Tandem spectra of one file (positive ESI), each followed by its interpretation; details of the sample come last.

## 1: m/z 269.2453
strong (>30%): 251.1996 233.2257 [C17H29+] 191.1788 [C14H23+] 163.1477 149.1320 137.1320 [C10H17+] 127.1113 [C8H15O+] 123.1163 [C9H15+] 109.1007 [C8H13+] 95.0849 [C7H11+]
medium (5-30%): 252.2392 234.2283 223.2050 [C15H27O+] 193.1945 [C14H25+] 191.1072 177.1634 165.1634 [C12H21+] 155.1424 [C10H19O+] 151.1477 [C11H19+] 149.0592 147.0800 135.1163 [C10H15+] 121.1007 [C9H13+] 119.0850 [C9H11+] 111.1164 [C8H15+] 107.0849 [C8H11+] 97.1005 [C7H13+] 91.0536 [C7H7+]
Which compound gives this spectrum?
Ion C17H33O2+, likely [M+H]+ of C17H32O2; structure open. Retention time: 13.3 min.

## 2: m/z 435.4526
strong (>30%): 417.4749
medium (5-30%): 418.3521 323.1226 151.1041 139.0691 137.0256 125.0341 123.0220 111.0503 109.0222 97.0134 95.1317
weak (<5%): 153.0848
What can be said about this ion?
Ion formula C30H59O+; adduct and structure open. A better scan would help confirm this. Much of the strong signal is not assigned to this ion. Retention time: 66.0 min.

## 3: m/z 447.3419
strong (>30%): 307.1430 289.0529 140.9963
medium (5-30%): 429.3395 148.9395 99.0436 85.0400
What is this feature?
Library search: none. Formula: undetermined. By mass alone: 99.0436 C5H7O2+, 85.0400 C3H5N2O+. Retention time: 56.2 min.

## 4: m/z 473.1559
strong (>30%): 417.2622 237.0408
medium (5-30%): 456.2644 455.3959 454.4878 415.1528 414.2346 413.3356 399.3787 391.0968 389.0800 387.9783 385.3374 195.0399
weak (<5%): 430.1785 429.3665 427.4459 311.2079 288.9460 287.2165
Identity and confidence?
Best ion formula, uncertain: C23H26ClN4O5+. Retention time: 87.6 min.

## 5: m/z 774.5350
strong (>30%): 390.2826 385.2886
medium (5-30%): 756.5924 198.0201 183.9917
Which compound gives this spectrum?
Best ion formula, uncertain: C45H77NO7P+. A better scan would help confirm this. Retention time: 55.6 min.

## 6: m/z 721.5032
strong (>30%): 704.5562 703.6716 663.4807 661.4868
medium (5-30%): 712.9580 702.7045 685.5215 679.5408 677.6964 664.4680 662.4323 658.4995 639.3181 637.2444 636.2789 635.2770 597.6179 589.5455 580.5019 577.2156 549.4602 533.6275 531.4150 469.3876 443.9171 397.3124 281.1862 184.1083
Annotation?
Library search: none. Formula: undetermined. Mass differences fit C3H9N to 662.4323, C2H4O2 to 661.4868. Retention time: 83.6 min.

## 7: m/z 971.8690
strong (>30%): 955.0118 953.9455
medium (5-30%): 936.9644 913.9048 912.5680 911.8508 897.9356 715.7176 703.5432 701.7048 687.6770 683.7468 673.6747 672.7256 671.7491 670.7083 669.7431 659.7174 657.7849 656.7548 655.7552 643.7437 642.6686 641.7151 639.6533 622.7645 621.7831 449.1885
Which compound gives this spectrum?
Best ion formula, uncertain: C61H115N2O6+. This ion alone may not settle the call. Retention time: 72.2 min.

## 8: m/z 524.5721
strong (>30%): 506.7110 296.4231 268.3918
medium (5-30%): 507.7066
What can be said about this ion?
Likely inorganic or metal-containing ion. Retention time: 65.9 min.

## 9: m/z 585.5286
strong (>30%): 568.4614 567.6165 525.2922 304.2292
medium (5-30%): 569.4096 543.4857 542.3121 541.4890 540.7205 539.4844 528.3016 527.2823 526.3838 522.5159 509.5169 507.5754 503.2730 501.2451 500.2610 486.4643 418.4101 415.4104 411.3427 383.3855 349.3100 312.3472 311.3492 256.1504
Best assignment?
Ion formula C36H70N2NaO2+; adduct and structure open. This ion alone may not settle the call. Much of the strong signal is not assigned to this ion. Retention time: 27.1 min.

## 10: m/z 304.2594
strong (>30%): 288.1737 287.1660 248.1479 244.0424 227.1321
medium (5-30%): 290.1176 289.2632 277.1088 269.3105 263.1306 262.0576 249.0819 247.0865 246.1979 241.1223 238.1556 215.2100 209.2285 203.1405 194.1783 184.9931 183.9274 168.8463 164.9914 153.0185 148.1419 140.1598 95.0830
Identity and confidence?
Ion formula C18H35NNaO+; adduct and structure open. This ion alone may not settle the call. Much of the strong signal is not assigned to this ion. Retention time: 44.3 min.

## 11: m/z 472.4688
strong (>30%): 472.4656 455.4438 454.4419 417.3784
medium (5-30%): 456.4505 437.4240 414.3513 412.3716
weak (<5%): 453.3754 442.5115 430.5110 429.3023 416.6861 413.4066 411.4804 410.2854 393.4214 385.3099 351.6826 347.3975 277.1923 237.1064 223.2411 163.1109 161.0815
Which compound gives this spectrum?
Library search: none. Formula: undetermined. Mass differences fit NH3 to 455.4438. By mass alone: 163.1109 C11H15O+. Retention time: 60.0 min.

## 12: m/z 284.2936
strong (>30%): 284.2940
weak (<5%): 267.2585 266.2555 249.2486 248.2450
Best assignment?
Best ion formula, uncertain: C18H38NO+. Retention time: 36.8 min.

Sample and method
Organism: Homo sapiens
Instrument: LTQ Orbitrap Velos
Method: lipidomics, positive mode
Time: 3 hours
Treatment: MERS-CoV expressing RFP infection
Material: Calu-3 2B4 cells
Study: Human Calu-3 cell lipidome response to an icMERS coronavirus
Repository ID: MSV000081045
